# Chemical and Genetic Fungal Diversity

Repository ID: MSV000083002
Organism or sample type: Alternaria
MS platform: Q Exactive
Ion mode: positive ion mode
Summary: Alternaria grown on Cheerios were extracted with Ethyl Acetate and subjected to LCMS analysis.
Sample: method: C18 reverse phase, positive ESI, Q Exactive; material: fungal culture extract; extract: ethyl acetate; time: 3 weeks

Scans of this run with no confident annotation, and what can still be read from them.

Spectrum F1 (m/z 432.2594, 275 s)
58.0653 / 90 "C3H8N+"
171.1487 / 30 "C9H19N2O+"
187.0749 / 13 "C12H11O2+"
189.1019 / 13 "C11H13N2O+"
199.1438 / 36 "C10H19N2O2+"
217.0969 / 22 "C12H13N2O2+"
238.1544 / 25 "C12H20N3O2+ (C10H14N2O2 lost)"
256.1803 / 26 "C16H22N3+ (C6H12N2O4 lost)"
302.1494 / 33 "C16H20N3O3+ (C6H14N2O lost)"
312.1700 / 95 "C18H22N3O2+ (C4H12N2O2 lost)"
330.1801 / 22 "C18H24N3O3+ (C4H10N2O lost)"
358.0370 / 28
358.2112 / 14 "C20H28N3O3+ (C2H6N2O lost)"
369.0532 / 14
376.0475 / 21
415.0582 / 26
415.2331 / 100 "C22H31N4O4+ (NH3 lost)"
416.2367 / 15
Annotation: [M+NH4]+ of C22H30N4O4; a weak lead is Tentoxin, CC(C)CC1NC(=O)C(C)N(C)C(=O)CNC(=O)C(=Cc2ccccc2)N(C)C1=O or something close to it. Likely class: Carboxylic acids and derivatives.
Possible structures for C22H30N4O4 [M+NH4]+ (probability): Tentoxin, CC(C)CC1NC(=O)C(C)N(C)C(=O)CNC(=O)C(=Cc2ccccc2)N(C)C1=O, p=0.66 | not listed, p=0.34

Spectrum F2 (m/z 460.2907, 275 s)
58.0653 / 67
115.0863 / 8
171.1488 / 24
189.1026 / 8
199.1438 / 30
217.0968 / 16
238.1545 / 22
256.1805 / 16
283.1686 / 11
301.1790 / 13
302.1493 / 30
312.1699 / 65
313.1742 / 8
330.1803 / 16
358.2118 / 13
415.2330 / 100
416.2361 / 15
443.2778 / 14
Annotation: Precursor loses C2H7N to 415.2330. Fragments with one fitting formula: 171.1488 C9H19N2O+, 115.0863 C5H11N2O+, 58.0653 C3H8N+. Formula candidates: C24H38N5O4+ (83% of fragment height).

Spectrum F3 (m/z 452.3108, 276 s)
69.0698 / 2
70.0650 / 21 "C4H8N+"
100.1119 / 100 "C6H14N+"
101.1152 / 4
184.1329 / 39 "C10H18NO2+"
185.1364 / 2
212.1277 / 54 "C11H18NO3+"
213.1310 / 4
248.0893 / 2
297.2167 / 2
325.2114 / 4
452.3103 / 14 "C24H42N3O5+ (precursor)"
Annotation: Ion C24H42N3O5+, likely [M+H]+ of C24H41N3O5; structure open. Likely class: Peptidomimetics.

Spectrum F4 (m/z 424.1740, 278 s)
132.0567 / 3
133.0646 / 19 "C9H9O+"
135.0439 / 4
149.0595 / 4
161.0594 / 38 "C10H9O2+"
162.0629 / 2
187.0750 / 10 "C12H11O2+"
203.0699 / 100 "C12H11O3+"
204.0775 / 56 "C12H12O3+•"
205.0844 / 9
247.0749 / 6 "C17H11O2+ (C7H15NO4 lost)"
249.0897 / 2
276.1201 / 42
277.1239 / 4
317.0800 / 2
319.0953 / 7 "C20H15O4+ (C4H11NO2 lost)"
364.1522 / 3
424.1723 / 5 "C24H26NO6+ (precursor)"
Annotation: The ion is C24H26NO6+. This scan alone may not settle the call.

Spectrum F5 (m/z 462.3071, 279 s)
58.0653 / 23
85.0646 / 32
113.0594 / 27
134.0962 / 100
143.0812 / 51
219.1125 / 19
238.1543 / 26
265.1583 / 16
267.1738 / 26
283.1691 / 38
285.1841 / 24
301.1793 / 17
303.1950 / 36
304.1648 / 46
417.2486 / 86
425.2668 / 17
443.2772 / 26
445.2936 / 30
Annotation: Precursor loses C2H7N to 417.2486. Fragments with one fitting formula: 143.0812 C6H11N2O2+, 134.0962 C9H12N+, 113.0594 C6H9O2+, 85.0646 C5H9O+, 58.0653 C3H8N+.

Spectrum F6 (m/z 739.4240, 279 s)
57.0337 / 7 "C3H5O+"
71.0490 / 44 "C4H7O+"
85.0282 / 100 "C4H5O2+"
85.0646 / 9 "C5H9O+"
109.1010 / 9 "C8H13+"
113.0594 / 9 "C6H9O2+"
121.1010 / 8 "C9H13+"
127.0387 / 8 "C6H7O3+"
129.0543 / 46 "C6H9O3+"
147.0648 / 19 "C6H11O4+"
147.1164 / 11 "C11H15+"
157.1008 / 18 "C12H13+"
159.1164 / 7 "C12H15+"
253.1945 / 70 "C19H25+"
254.1982 / 9
271.2050 / 22 "C19H27O+"
579.3145 / 9 "C31H47O10+ (C8H16O3 lost)"
721.4127 / 15 "C39H61O12+ (H2O lost)"
Annotation: [M+H]+ of C39H62O13; a weak lead is CC1OC(OC2C(OC3CCC4(C)C(=CCC5C4CCC4(C)C5CC5OC6(CCC(CO)CO6)C(C)C54)C3)OC(CO)C(O)C2O)C(O)C(O)C1O or something close to it. Likely class: Steroids and steroid derivatives.

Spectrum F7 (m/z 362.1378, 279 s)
95.0489 / 3
95.0853 / 2
123.0438 / 5 "C7H7O2+"
147.1165 / 2
159.0800 / 10 "C11H11O+"
160.0747 / 5 "C10H10NO+"
187.0750 / 100 "C12H11O2+ (C10H9NO2 lost)"
188.0710 / 12 "C11H10NO2+ (C11H10O2 lost)"
203.1424 / 2
297.1836 / 2
303.1011 / 2
315.1946 / 3
325.1789 / 3
343.1891 / 5
Annotation: Tentative composition C22H20NO4+.

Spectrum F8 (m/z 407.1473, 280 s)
133.0645 / 7 "C9H9O+"
135.0438 / 4 "C8H7O2+"
149.0594 / 4 "C9H9O2+"
159.0801 / 5 "C11H11O+"
161.0593 / 73 "C10H9O2+"
162.0629 / 4
175.0748 / 4 "C11H11O2+"
177.0880 / 8
187.0750 / 50 "C12H11O2+"
188.0788 / 12
203.0698 / 59 "C12H11O3+"
204.0736 / 5
205.0854 / 5 "C12H13O3+"
207.0985 / 8
227.0674 / 4
317.1151 / 4
389.1375 / 7 "C24H21O5+ (H2O lost)"
407.1463 / 100 "C24H23O6+ (precursor)"
Annotation: Tentative composition C24H23O6+.

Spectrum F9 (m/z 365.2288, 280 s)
81.0698 / 1 "C6H9+"
95.0853 / 1 "C7H11+"
109.1009 / 1 "C8H13+"
145.0647 / 2 "C10H9O+"
160.0749 / 2
161.0594 / 1 "C10H9O2+"
178.0859 / 1
187.0750 / 6
188.0793 / 2
191.0700 / 2
193.0833 / 6 "C9H14NaO3+ (C10H20O2 lost)"
195.0988 / 2 "C9H16NaO3+ (C10H18O2 lost)"
203.1065 / 2
305.0800 / 2
329.2099 / 2
347.1808 / 2
347.2203 / 6
365.2294 / 100 "C19H34NaO5+ (precursor)"
Annotation: Ion C19H34NaO5+, likely [M+Na]+ of C19H34O5; structure open.

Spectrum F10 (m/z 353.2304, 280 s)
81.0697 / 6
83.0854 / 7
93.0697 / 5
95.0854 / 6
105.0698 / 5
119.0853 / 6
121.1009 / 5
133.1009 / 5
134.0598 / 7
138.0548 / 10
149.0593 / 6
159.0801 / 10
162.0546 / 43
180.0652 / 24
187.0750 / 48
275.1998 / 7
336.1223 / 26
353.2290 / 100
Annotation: Fragments with one fitting formula: 138.0548 C7H8NO2+, 133.1009 C10H13+, 121.1009 C9H13+, 119.0853 C9H11+, 105.0698 C8H9+, 95.0854 C7H11+, 93.0697 C7H9+, 83.0854 C6H11+, 81.0697 C6H9+.

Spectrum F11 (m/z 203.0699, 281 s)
105.0698 / 4
119.0851 / 2
129.0696 / 2
132.0567 / 8
133.0646 / 100 "C9H9O+ (C3H2O2 lost)"
134.0677 / 5
147.0801 / 20 "C10H11O+ (C2O2 lost)"
157.0645 / 6 "C11H9O+ (CH2O2 lost)"
160.0515 / 6
161.0594 / 55 "C10H9O2+ (C2H2O lost)"
175.0750 / 42 "C11H11O2+ (CO lost)"
176.0780 / 3
185.0590 / 11 "C12H9O2+ (H2O lost)"
203.0699 / 89 "C12H11O3+ (precursor)"
Annotation: The ion is C12H11O3+. This scan alone may not settle the call.

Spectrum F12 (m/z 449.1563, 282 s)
109.1011 / 1
120.0805 / 1
187.0749 / 1 "C12H11O2+"
227.0672 / 4 "C12H12NaO3+"
245.0778 / 19 "C12H14NaO4+"
246.0811 / 2
290.1533 / 1
336.0030 / 2
345.0162 / 1
392.0653 / 7
393.0688 / 2
449.1558 / 100 "C24H26NaO7+ (precursor)"
Annotation: Ion C24H26NaO7+, likely [M+Na]+ of C24H26O7; structure open.
Possible structures for C24H26O7 [M+Na]+ (probability): Agonodepside B, CC=C(C)c1cc(O)c(C)c(O)c1C(=O)Oc1cc(C(C)=CC)c(C(=O)O)c(O)c1C, p=0.07 | Aspergiside C, CC=C(C)c1cc(O)c(C)c(O)c1C(=O)Oc1cc2c(c(O)c1C)C(=O)OC2(C)CC, p=0.04 | O=C(O)c1ccc(C2CCCOC2OC2OCCCC2c2ccc(C(=O)O)cc2)cc1, p=0.03 | not listed, p=0.86

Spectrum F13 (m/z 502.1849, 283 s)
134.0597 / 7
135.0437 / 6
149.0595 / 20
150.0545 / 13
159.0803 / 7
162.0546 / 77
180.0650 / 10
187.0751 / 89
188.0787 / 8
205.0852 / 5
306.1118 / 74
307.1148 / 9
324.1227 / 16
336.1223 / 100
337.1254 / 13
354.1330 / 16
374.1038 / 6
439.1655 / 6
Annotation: Formula candidates: C21H32N3O9S+ (100% of fragment height).

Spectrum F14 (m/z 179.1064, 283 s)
56.9650 / 6
57.0701 / 3 "C4H9+ (C7H6O2 lost)"
81.0697 / 2 "C6H9+ (C5H6O2 lost)"
97.9912 / 2
105.0697 / 3 "C8H9+ (C3H6O2 lost)"
116.0016 / 2
119.0489 / 4 "C8H7O+ (C3H8O lost)"
120.0442 / 16
121.0646 / 2 "C8H9O+ (C3H6O lost)"
133.0646 / 13 "C9H9O+ (C2H6O lost)"
133.1008 / 3 "C10H13+ (CH2O2 lost)"
137.0595 / 2 "C8H9O2+ (C3H6 lost)"
138.0547 / 4
149.0594 / 24 "C9H9O2+ (C2H6 lost)"
157.0569 / 3
160.0753 / 5
161.0592 / 6
179.1063 / 100 "C11H15O2+ (precursor)"
Annotation: Ion C11H15O2+, likely [M+H]+ of C11H14O2; structure open.

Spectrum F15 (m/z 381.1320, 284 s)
99.0439 / 27 "C5H7O2+"
149.0595 / 17 "C9H9O2+"
161.0594 / 33 "C10H9O2+"
186.0911 / 16
187.0751 / 40 "C12H11O2+ (C10H10O4 lost)"
205.0856 / 100 "C12H13O3+ (C10H8O3 lost)"
290.1169 / 12
299.1058 / 13 "C21H15O2+ (CH6O4 lost)"
303.1004 / 59 "C20H15O3+ (C2H6O3 lost)"
310.1061 / 16
318.1120 / 15
321.1082 / 13
327.1013 / 16 "C22H15O3+ (3 H2O lost)"
336.1229 / 15
345.1113 / 59 "C22H17O4+ (2 H2O lost)"
363.1222 / 25 "C22H19O5+ (H2O lost)"
364.1177 / 34
381.1305 / 17 "C22H21O6+ (precursor)"
Annotation: Tentative composition C22H21O6+. Another ion of the same compound would help confirm this.
